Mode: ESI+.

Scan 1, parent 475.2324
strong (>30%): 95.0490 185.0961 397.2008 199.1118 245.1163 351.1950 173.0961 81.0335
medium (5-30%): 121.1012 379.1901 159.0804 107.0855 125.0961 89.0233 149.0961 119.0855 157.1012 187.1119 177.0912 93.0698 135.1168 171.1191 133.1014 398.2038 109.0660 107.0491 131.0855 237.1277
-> Likely formula C26H34O8 ([M+H]+, ion C26H35O8+). Confidence 0.84. RT = 209 s.
Peak formulas, by exact mass: 81.0335: C5H5O+ | 89.0233: C3H5O3+ | 93.0698: C7H9+ | 95.0490: C6H7O+ | 107.0491: C7H7O+ | 107.0855: C8H11+ | 119.0855: C9H11+ | 121.1012: C9H13+ | 131.0855: C10H11+ | 133.1014: C10H13+ | 135.1168: C10H15+ | 149.0961: C10H13O+ | 157.1012: C12H13+ | 159.0804: C11H11O+ | 173.0961: C12H13O+ | 177.0912: C11H13O2+ | 185.0961: C13H13O+ | 187.1119: C13H15O+ | 199.1118: C14H15O+ | 237.1277: C17H17O+ | 245.1163: C15H17O3+ | 351.1950: C23H27O3+ | 379.1901: C24H27O4+ | 397.2008: C24H29O5+

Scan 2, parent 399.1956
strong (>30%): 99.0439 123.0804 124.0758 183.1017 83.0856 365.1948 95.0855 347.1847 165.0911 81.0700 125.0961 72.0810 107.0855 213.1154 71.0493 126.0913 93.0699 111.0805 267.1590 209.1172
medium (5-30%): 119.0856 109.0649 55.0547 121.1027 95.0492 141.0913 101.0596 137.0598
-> Fragments with one fitting formula: 141.0913 C8H13O2+, 119.0856 C9H11+, 107.0855 C8H11+, 95.0855 C7H11+, 93.0699 C7H9+, 83.0856 C6H11+, 81.0700 C6H9+, 72.0810 C4H10N+, 55.0547 C4H7+. No formula scored well. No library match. RT = 206 s

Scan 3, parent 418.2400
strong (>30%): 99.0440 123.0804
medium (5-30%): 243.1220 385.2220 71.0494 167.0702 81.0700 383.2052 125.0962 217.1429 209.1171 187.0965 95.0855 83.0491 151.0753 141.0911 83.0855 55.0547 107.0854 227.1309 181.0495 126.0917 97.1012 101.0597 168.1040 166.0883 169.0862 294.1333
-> Fragments with one fitting formula: 126.0917 C7H12NO+, 107.0854 C8H11+, 97.1012 C7H13+, 95.0855 C7H11+, 83.0855 C6H11+, 81.0700 C6H9+, 55.0547 C4H7+. Tentative formulas, best first: C18H37NNaO8+ 0.08. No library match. RT = 208 s

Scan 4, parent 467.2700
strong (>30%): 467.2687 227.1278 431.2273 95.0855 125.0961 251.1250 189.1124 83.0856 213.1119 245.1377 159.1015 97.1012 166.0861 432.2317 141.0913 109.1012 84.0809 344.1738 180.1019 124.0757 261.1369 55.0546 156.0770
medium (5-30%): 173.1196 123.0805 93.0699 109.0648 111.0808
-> Mass differences fit H2O + NH3 to 432.2317. Fragments with one fitting formula: 141.0913 C8H13O2+, 111.0808 C7H11O+, 109.1012 C8H13+, 97.1012 C7H13+, 95.0855 C7H11+, 93.0699 C7H9+, 84.0809 C5H10N+, 83.0856 C6H11+, 55.0546 C4H7+. No formula scored well. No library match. RT = 208 s

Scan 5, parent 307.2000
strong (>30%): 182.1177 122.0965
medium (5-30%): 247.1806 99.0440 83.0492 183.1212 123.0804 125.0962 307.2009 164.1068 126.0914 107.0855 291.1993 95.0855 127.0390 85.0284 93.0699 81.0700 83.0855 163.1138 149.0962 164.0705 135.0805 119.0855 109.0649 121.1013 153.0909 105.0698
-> Ion formula probably C17H27N2O3+. This scan alone may not settle the call. Confidence 0.66. RT = 209 s.
Peak formulas, by exact mass: 81.0700: C6H9+ | 83.0492: C5H7O+ | 83.0855: C6H11+ | 85.0284: C4H5O2+ | 93.0699: C7H9+ | 95.0855: C7H11+ | 99.0440: C5H7O2+ | 105.0698: C8H9+ | 107.0855: C8H11+ | 109.0649: C7H9O+ | 119.0855: C9H11+ | 121.1013: C9H13+ | 122.0965: C8H12N+ | 126.0914: C7H12NO+ | 127.0390: C6H7O3+ | 135.0805: C9H11O+ | 149.0962: C10H13O+ | 153.0909: C9H13O2+ | 164.0705: C9H10NO2+ | 164.1068: C10H14NO+ | 182.1177: C10H16NO2+ | 247.1806: C15H23N2O+ | 307.2009: C17H27N2O3+ precursor

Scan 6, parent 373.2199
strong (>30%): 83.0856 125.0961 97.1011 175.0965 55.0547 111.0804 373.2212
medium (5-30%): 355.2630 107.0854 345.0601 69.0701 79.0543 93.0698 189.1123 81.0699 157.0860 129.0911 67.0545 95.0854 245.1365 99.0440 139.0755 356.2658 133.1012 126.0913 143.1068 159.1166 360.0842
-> Ion formula probably C19H33O7+. This scan alone may not settle the call. Confidence 0.84. RT = 209 s.
Peak formulas, by exact mass: 55.0547: C4H7+ | 67.0545: C5H7+ | 69.0701: C5H9+ | 79.0543: C6H7+ | 81.0699: C6H9+ | 83.0856: C6H11+ | 93.0698: C7H9+ | 95.0854: C7H11+ | 97.1011: C7H13+ | 99.0440: C5H7O2+ | 107.0854: C8H11+ | 111.0804: C7H11O+ | 129.0911: C7H13O2+ | 133.1012: C10H13+ | 139.0755: C8H11O2+ | 143.1068: C8H15O2+ | 157.0860: C8H13O3+ | 159.1166: C12H15+ | 175.0965: C8H15O4+ | 189.1123: C9H17O4+ | 373.2212: C19H33O7+ precursor

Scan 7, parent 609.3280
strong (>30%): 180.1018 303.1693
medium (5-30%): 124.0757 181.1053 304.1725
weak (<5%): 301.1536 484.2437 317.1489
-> Likely formula C33H44N4O7 ([M+H]+, ion C33H45N4O7+). Class: Tetrapyrroles and derivatives. Confidence 0.87. RT = 209 s.
Chance of each structure for C33H44N4O7 [M+H]+: 0.30 CCC1=C(C)C(Cc2[nH]c(Cc3[nH]c(CC4NC(=O)C(C)=C4CCO)c(C)c3CCC(=O)O)c(CCC(=O)O)c2C)NC1=O | 0.04 CC=C1C(=O)NC(Cc2[nH]c(Cc3[nH]c(=CC4NC(=O)C(C)C4CC)c(=CO)c3CCC(=O)O)c(CCC(=O)O)c2C)C1C | 0.04 CCC1C(=O)NC(Cc2[nH]c(Cc3[nH]c(C=C4NC(=O)C(C)C4CC)c(C)c3CCC(=O)O)c(CCC(=O)O)c2C)C1=CO | 0.62 none of these
Peak formulas, by exact mass: 124.0757: C7H10NO+ | 180.1018: C10H14NO2+ | 301.1536: C17H21N2O3+ | 303.1693: C17H23N2O3+

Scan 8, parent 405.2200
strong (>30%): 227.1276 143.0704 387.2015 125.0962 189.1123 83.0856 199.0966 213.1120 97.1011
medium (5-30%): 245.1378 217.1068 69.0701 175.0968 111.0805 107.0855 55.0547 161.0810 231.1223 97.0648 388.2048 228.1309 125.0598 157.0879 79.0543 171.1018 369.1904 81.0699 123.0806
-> Fragments with one fitting formula: 107.0855 C8H11+, 97.1011 C7H13+, 83.0856 C6H11+, 81.0699 C6H9+, 79.0543 C6H7+, 69.0701 C5H9+, 55.0547 C4H7+. No formula scored well. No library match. RT = 207 s

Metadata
Species: Homo sapiens
Instrument: Q Exactive
Preparation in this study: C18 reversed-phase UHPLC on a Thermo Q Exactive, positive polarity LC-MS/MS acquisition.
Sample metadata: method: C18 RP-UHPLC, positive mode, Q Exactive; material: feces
Dataset: ONR HumanStudy
Repository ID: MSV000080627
